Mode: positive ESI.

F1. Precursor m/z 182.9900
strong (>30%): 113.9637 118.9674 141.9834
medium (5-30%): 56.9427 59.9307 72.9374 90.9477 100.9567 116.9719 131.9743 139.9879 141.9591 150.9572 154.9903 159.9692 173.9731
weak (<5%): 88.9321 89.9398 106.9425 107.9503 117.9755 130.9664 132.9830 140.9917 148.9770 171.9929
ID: Reads as inorganic or metal-containing ion. tR 549 s.

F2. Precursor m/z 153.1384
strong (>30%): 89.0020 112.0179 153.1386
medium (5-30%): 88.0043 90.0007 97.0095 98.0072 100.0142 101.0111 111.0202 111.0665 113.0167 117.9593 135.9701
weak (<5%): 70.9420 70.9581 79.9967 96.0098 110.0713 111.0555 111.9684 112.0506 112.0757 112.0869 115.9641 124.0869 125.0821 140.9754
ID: Tentative composition C9H17N2+. The call may need more than this one scan. Some main peaks are unassigned, so the spectrum may be mixed. tR 552 s.

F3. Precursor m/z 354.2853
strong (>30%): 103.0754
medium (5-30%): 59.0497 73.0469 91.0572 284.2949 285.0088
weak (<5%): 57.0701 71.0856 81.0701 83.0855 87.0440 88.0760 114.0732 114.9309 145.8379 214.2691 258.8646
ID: C17H40NO6+; most likely C17H36O6 as [M+NH4]+. No structure assigned. tR 559 s.
Fragment ions: m/z 59.0497 C3H7O+; m/z 103.0754 C5H11O2+
Candidates for C17H36O6 [M+NH4]+, with the chance of each: CCCCOCCOCCOCOCCOCCOCCCC: 21%; CCCCCCOCCOCCOCCOCCOCCOC: 7%; something else: 72%

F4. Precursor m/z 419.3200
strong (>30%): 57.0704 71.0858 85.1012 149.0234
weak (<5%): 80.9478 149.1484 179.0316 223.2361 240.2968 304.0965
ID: Small ions: 85.1012 C6H13+, 71.0858 C5H11+, 57.0704 C4H9+. Ranked ion formulas (unconfirmed): C23H47O4S+, score 0.30. tR 559 s.

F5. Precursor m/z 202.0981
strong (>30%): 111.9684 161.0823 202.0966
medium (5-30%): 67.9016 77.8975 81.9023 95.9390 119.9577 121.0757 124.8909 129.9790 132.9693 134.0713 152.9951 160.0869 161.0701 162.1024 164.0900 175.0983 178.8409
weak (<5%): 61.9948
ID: Mass differences fit C2H2O to 160.0869. Small ions: 162.1024 C9H12N3+, 161.0823 C8H9N4+, 160.0869 C9H10N3+, 134.0713 C7H8N3+, 121.0757 C7H9N2+. tR 566 s.

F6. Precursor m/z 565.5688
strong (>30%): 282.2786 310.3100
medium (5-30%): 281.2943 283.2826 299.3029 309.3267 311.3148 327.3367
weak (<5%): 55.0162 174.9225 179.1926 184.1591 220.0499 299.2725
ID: [M+H]+ of C36H72N2O2; probably N-[2-(hexadecanoylamino)ethyl]octadecanamide, CCCCCCCCCCCCCCCCCC(=O)NCCNC(=O)CCCCCCCCCCCCCCC or a near isomer. tR 571 s.
Fragment ions: m/z 281.2943 C18H37N2+; m/z 282.2786 C18H36NO+; m/z 299.2725 C22H35+; m/z 309.3267 C20H41N2+; m/z 310.3100 C20H40NO+; m/z 327.3367 C20H43N2O+
Candidates for C36H72N2O2 [M+H]+, with the chance of each: N-[2-(hexadecanoylamino)ethyl]octadecanamide, CCCCCCCCCCCCCCCCCC(=O)NCCNC(=O)CCCCCCCCCCCCCCC: 73%; something else: 27%

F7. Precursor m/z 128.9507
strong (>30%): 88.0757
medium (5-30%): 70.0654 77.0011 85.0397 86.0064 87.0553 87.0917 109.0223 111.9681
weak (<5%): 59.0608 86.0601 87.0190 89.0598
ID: Unassigned. tR 571 s.

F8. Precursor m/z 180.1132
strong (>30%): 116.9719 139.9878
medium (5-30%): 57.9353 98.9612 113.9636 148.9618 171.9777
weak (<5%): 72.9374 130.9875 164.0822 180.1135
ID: Tentative composition C9H14N3O+. This ion alone may not settle the call. Some main peaks are unassigned, so the spectrum may be mixed. tR 572 s.

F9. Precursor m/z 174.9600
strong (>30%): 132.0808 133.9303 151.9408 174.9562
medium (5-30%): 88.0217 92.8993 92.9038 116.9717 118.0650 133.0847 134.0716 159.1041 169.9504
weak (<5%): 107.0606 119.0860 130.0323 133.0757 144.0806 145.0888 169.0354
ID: Reads as inorganic or metal-containing ion. A better scan would help confirm this. tR 578 s.

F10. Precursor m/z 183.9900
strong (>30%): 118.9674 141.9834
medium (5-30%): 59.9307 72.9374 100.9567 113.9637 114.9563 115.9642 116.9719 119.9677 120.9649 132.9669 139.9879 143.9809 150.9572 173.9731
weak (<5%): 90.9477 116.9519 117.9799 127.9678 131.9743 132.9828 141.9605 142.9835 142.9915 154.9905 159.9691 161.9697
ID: Reads as inorganic or metal-containing ion. tR 593 s.

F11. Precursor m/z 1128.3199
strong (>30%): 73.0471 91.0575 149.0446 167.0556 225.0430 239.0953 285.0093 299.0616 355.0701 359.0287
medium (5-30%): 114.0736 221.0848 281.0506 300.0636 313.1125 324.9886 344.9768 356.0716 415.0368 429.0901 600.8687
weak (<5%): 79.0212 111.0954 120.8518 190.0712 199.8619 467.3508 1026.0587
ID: Reads as siloxane background ion. tR 594 s.

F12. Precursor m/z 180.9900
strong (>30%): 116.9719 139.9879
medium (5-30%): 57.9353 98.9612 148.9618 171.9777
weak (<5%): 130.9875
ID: Reads as inorganic or metal-containing ion. tR 599 s.

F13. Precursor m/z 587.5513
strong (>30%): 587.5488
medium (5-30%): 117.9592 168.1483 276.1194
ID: Composition C36H72N2NaO2+; not identified further. This ion alone may not settle the call. tR 603 s.

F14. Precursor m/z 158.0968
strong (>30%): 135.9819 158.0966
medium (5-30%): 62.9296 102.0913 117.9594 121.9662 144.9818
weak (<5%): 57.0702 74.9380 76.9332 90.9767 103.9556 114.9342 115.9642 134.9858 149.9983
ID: No annotation. tR 604 s.

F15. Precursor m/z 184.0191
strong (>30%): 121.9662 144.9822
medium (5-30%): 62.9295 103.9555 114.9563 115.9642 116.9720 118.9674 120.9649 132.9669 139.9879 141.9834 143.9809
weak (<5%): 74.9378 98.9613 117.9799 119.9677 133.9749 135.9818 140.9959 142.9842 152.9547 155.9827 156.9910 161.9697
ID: Reads as inorganic or metal-containing ion. tR 605 s.

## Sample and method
Instrument: Q Exactive
Run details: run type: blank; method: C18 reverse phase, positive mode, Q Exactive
Data set: ONR Primary - plasma
Keywords: sleep, GNPS, plasma, metabolomics
